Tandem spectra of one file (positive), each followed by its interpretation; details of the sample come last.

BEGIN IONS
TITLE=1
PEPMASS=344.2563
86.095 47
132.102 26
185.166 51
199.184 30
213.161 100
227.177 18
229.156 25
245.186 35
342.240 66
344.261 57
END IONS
Fragments with one fitting formula: 86.095 C5H12N+. Commonly read as 86.095 (leucine or isoleucine immonium), though other structures fit. Formula candidates: C17H34N3O4+ 0.38. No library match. Retention 2.8 min.

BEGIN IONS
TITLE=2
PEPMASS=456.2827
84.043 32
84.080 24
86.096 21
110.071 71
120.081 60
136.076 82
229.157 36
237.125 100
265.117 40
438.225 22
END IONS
C21H38N5O6+; most likely C21H37N5O6 as [M+H]+. No structure assigned. A better scan would help confirm this. Retention 2.9 min.

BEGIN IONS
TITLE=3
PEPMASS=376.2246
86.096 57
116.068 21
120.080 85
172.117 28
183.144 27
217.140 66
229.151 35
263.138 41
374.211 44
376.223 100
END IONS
The ion is C20H30N3O4+. A better scan would help confirm this. Retention 3.0 min.

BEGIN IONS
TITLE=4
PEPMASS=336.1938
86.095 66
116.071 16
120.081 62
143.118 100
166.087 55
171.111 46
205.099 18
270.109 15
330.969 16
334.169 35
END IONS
Tentative composition C17H26N3O4+. Retention 3.0 min.
Candidates for C17H25N3O4 [M+H]+, with the chance of each: Gly-Leu-Phe, CC(C)CC(NC(=O)CN)C(=O)NC(Cc1ccccc1)C(=O)O: 0.32; Leu-Gly-Phe, CC(C)CC(N)C(=O)NCC(=O)NC(Cc1ccccc1)C(=O)O: 0.06; Ala-Val-Phe, CC(N)C(=O)NC(C(=O)NC(Cc1ccccc1)C(=O)O)C(C)C: 0.04; Gly-Ile-Phe, CCC(C)C(NC(=O)CN)C(=O)NC(Cc1ccccc1)C(=O)O: 0.04; none of these: 0.54

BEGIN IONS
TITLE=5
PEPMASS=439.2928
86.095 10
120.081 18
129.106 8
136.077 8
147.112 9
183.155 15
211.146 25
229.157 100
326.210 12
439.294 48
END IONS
C22H39N4O5+; most likely C22H38N4O5 as [M+H]+. No structure assigned. Likely class: Polypeptides. A better scan would help confirm this. Retention 3.0 min.
Candidates for C22H38N4O5 [M+H]+, with the chance of each: CCC(C)C(N)C(=O)N1CCCC1C(=O)NC(CC(C)C)C(=O)N1CCCC1C(=O)O (in silico): 0.06; CC(C)CC(N)C(=O)N1CCCC1C(=O)NC(CC(C)C)C(=O)N1CCCC1C(=O)O (in silico): 0.06; CCC(C)C(NC(=O)C1CCCN1C(=O)C(N)CC(C)C)C(=O)N1CCCC1C(=O)O (in silico): 0.04; none of these: 0.84

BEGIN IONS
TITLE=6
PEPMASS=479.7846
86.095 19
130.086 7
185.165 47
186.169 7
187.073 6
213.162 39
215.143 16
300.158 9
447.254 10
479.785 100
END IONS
Fragments with one fitting formula: 86.095 C5H12N+. Commonly read as 86.095 (leucine or isoleucine immonium), though other structures fit. No formula scored well. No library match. Retention 2.7 min.

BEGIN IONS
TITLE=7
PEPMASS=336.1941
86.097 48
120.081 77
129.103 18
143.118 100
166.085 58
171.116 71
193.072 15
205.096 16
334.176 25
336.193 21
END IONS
Tentative composition C17H26N3O4+. Retention 3.0 min.
Candidates for C17H25N3O4 [M+H]+, with the chance of each: Gly-Leu-Phe, CC(C)CC(NC(=O)CN)C(=O)NC(Cc1ccccc1)C(=O)O: 0.32; Leu-Gly-Phe, CC(C)CC(N)C(=O)NCC(=O)NC(Cc1ccccc1)C(=O)O: 0.05; Ala-Val-Phe, CC(N)C(=O)NC(C(=O)NC(Cc1ccccc1)C(=O)O)C(C)C: 0.04; Gly-Ile-Phe, CCC(C)C(NC(=O)CN)C(=O)NC(Cc1ccccc1)C(=O)O: 0.03; none of these: 0.56

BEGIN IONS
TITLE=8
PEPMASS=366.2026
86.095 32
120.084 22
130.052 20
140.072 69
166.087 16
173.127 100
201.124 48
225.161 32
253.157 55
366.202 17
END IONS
C18H28N3O5+; most likely C18H27N3O5 as [M+H]+. No structure assigned. A better scan would help confirm this. Retention 3.0 min.
Candidates for C18H27N3O5 [M+H]+, with the chance of each: Ser-Leu-Phe, CC(C)CC(NC(=O)C(N)CO)C(=O)NC(Cc1ccccc1)C(=O)O: 0.07; Leu-Ser-Phe, CC(C)CC(N)C(=O)NC(CO)C(=O)NC(Cc1ccccc1)C(=O)O: 0.06; Ser-Ile-Phe, CCC(C)C(NC(=O)C(N)CO)C(=O)NC(Cc1ccccc1)C(=O)O: 0.03; none of these: 0.84

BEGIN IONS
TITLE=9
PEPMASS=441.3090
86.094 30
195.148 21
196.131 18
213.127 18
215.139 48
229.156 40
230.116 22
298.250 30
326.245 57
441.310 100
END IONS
C22H41N4O5+; most likely C22H40N4O5 as [M+H]+. No structure assigned. A better scan would help confirm this. Retention 2.8 min.

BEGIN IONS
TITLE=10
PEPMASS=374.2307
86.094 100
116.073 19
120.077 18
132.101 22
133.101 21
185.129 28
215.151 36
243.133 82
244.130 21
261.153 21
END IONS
The ion is C17H32N3O6+. A better scan would help confirm this. Retention 2.8 min.
Candidates for C17H31N3O6 [M+H]+, with the chance of each: Glu-Ile-Leu, CCC(C)C(NC(=O)C(N)CCC(=O)O)C(=O)NC(CC(C)C)C(=O)O: 0.12; Ile-Glu-Ile, CCC(C)C(N)C(=O)NC(CCC(=O)O)C(=O)NC(C(=O)O)C(C)CC: 0.07; Leu-Glu-Ile, CCC(C)C(NC(=O)C(CCC(=O)O)NC(=O)C(N)CC(C)C)C(=O)O: 0.05; Leu-Glu-Leu, CC(C)CC(N)C(=O)NC(CCC(=O)O)C(=O)NC(CC(C)C)C(=O)O: 0.04; none of these: 0.72

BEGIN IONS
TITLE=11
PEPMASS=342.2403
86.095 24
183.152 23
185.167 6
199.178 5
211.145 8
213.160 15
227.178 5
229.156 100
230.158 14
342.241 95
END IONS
Tentatively diprotin A, CCC(C)C(N)C(=O)N1CCCC1C(=O)NC(C(=O)O)C(C)CC or a related isomer (C17H31N3O4, [M+H]+). Likely class: Carboxylic acids and derivatives. Retention 2.7 min.
Candidates for C17H31N3O4 [M+H]+, with the chance of each: diprotin A, CCC(C)C(N)C(=O)N1CCCC1C(=O)NC(C(=O)O)C(C)CC: 0.15; none of these: 0.85

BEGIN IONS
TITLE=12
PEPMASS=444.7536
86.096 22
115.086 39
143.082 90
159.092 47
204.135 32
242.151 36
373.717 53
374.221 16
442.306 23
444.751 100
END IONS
Fragments with one fitting formula: 115.086 C5H11N2O+, 86.096 C5H12N+. Commonly read as 86.096 (leucine or isoleucine immonium), though other structures fit. No formula scored well. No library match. Retention 2.8 min.

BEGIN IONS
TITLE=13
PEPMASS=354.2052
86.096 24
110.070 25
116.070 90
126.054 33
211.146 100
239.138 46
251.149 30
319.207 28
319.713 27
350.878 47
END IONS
C17H28N3O5+; most likely C17H27N3O5 as [M+H]+. No structure assigned. A better scan would help confirm this. Retention 2.9 min.

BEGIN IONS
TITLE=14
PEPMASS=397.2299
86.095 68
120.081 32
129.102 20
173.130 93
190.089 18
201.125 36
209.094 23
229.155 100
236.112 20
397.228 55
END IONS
No formula scored well. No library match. Retention 3.0 min.

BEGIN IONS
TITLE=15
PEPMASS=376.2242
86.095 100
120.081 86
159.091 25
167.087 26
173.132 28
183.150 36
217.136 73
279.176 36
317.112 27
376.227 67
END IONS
C20H30N3O4+; most likely C20H29N3O4 as [M+H]+. No structure assigned. A better scan would help confirm this. Retention 3.0 min.
Candidates for C20H29N3O4 [M+H]+, with the chance of each: Phe-Pro-Ile, CCC(C)C(NC(=O)C1CCCN1C(=O)C(N)Cc1ccccc1)C(=O)O: 0.10; Leu-Pro-Phe, CC(C)CC(N)C(=O)N1CCCC1C(=O)NC(Cc1ccccc1)C(=O)O: 0.05; Ile-Phe-Pro, CCC(C)C(N)C(=O)NC(Cc1ccccc1)C(=O)N1CCCC1C(=O)O: 0.04; Leu-Phe-Pro, CC(C)CC(N)C(=O)NC(Cc1ccccc1)C(=O)N1CCCC1C(=O)O: 0.04; none of these: 0.77

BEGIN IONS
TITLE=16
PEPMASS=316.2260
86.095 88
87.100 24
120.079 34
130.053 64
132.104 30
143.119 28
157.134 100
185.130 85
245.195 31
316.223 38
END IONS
Tentative composition C15H30N3O4+. A better scan would help confirm this. Retention 2.7 min.
Candidates for C15H29N3O4 [M+H]+, with the chance of each: Leu-Ala-Leu, CC(C)CC(N)C(=O)NC(C)C(=O)NC(CC(C)C)C(=O)O: 0.10; Ala-Ile-Ile, CCC(C)C(NC(=O)C(NC(=O)C(C)N)C(C)CC)C(=O)O: 0.03; Ile-Ala-Ile, CCC(C)C(N)C(=O)NC(C)C(=O)NC(C(=O)O)C(C)CC: 0.03; none of these: 0.84

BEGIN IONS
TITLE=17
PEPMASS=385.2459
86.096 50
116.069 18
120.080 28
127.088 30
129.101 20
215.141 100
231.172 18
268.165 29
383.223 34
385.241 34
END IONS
C18H33N4O5+; most likely C18H32N4O5 as [M+H]+. No structure assigned. A better scan would help confirm this. Retention 2.7 min.

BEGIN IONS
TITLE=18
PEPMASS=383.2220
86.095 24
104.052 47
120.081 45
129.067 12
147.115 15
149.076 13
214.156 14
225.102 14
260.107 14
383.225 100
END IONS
Fragments with one fitting formula: 120.081 C8H10N+. Commonly read as 120.081 (phenylalanine immonium), though other structures fit. No formula scored well. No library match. Retention 2.8 min.

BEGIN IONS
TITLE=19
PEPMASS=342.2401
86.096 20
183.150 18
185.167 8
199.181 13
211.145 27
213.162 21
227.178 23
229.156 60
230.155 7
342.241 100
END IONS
Tentatively diprotin A, CCC(C)C(N)C(=O)N1CCCC1C(=O)NC(C(=O)O)C(C)CC or a related isomer (C17H31N3O4, [M+H]+). Likely class: Carboxylic acids and derivatives. Retention 2.7 min.
Candidates for C17H31N3O4 [M+H]+, with the chance of each: diprotin A, CCC(C)C(N)C(=O)N1CCCC1C(=O)NC(C(=O)O)C(C)CC: 0.15; none of these: 0.85

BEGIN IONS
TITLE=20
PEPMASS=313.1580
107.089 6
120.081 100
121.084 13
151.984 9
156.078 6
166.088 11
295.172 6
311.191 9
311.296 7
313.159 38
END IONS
Tentatively Phe-Phe, NC(Cc1ccccc1)C(=O)NC(Cc1ccccc1)C(=O)O or a related isomer (C18H20N2O3, [M+H]+). Likely class: Carboxylic acids and derivatives. Retention 2.8 min.
Candidates for C18H20N2O3 [M+H]+, with the chance of each: Phe-Phe, NC(Cc1ccccc1)C(=O)NC(Cc1ccccc1)C(=O)O: 0.56; none of these: 0.44

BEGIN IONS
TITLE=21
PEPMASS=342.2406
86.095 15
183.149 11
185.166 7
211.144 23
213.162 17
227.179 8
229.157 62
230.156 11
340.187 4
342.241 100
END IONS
Tentatively diprotin A, CCC(C)C(N)C(=O)N1CCCC1C(=O)NC(C(=O)O)C(C)CC or a related isomer (C17H31N3O4, [M+H]+). Likely class: Carboxylic acids and derivatives. Retention 2.8 min.
Candidates for C17H31N3O4 [M+H]+, with the chance of each: diprotin A, CCC(C)C(N)C(=O)N1CCCC1C(=O)NC(C(=O)O)C(C)CC: 0.16; none of these: 0.84

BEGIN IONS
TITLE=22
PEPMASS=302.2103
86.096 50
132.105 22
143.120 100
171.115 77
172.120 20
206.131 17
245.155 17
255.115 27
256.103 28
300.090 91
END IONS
The ion is C14H28N3O4+. A better scan would help confirm this. Some main peaks are unassigned, so the spectrum may be mixed. Retention 2.8 min.

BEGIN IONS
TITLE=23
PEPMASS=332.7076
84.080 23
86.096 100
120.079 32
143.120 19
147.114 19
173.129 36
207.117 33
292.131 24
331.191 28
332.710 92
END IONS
Fragments with one fitting formula: 86.096 C5H12N+, 84.080 C5H10N+. Commonly read as 86.096 (leucine or isoleucine immonium), 84.080 (lysine or pipecolate immonium), though other structures fit. No formula scored well. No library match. Retention 2.8 min.

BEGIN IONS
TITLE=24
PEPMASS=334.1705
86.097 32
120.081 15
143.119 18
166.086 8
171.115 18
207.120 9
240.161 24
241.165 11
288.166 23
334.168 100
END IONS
Losses from the precursor: CH2O2 to 288.166. C15H28NO5S+; most likely C15H27NO5S as [M+H]+. No structure assigned. Likely class: Carboxylic acids and derivatives. A better scan would help confirm this. Retention 2.9 min.
Candidates for C15H27NO5S [M+H]+, with the chance of each: CSCCC(NC(=O)CCCCCCCCC(=O)O)C(=O)O (in silico): 0.13; none of these: 0.87

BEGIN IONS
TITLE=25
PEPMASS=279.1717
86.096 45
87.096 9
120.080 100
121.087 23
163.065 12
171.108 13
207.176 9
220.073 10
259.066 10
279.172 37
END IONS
C15H23N2O3+; most likely C15H22N2O3 as [M+H]+. No structure assigned. Likely class: Carboxylic acids and derivatives. Retention 2.7 min.

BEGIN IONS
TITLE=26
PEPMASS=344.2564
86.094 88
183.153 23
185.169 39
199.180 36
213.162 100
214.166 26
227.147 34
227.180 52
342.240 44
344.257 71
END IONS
The ion is C17H34N3O4+. A better scan would help confirm this. Retention 2.9 min.

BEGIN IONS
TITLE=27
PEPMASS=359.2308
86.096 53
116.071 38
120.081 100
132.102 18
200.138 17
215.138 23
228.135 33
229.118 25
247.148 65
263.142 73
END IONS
Tentative composition C16H31N4O5+. Retention 2.7 min.

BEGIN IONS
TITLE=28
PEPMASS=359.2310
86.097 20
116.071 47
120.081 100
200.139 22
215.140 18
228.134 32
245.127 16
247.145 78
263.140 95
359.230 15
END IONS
Tentative composition C16H31N4O5+. Retention 2.7 min.

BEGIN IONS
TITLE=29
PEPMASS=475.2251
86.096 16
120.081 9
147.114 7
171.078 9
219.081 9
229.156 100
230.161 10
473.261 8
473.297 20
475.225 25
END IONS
C20H35N4O7S+; most likely C20H34N4O7S as [M+H]+. No structure assigned. A better scan would help confirm this. Retention 2.8 min.
Candidates for C20H34N4O7S [M+H]+, with the chance of each: CCC(C)C(NC(=O)C1CCCN1C(=O)C(CCSC)NC(=O)C(N)CC(=O)O)C(=O)O (in silico): 0.08; CSCCC(NC(=O)C(N)CC(=O)O)C(=O)N1CCCC1C(=O)NC(CC(C)C)C(=O)O (in silico): 0.03; none of these: 0.89

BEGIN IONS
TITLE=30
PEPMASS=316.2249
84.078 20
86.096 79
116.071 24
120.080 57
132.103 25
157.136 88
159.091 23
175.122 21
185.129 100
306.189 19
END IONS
C15H30N3O4+; most likely C15H29N3O4 as [M+H]+. No structure assigned. A better scan would help confirm this. Retention 2.7 min.

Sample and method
Source: Mus musculus
Instrument: maXis
Preparation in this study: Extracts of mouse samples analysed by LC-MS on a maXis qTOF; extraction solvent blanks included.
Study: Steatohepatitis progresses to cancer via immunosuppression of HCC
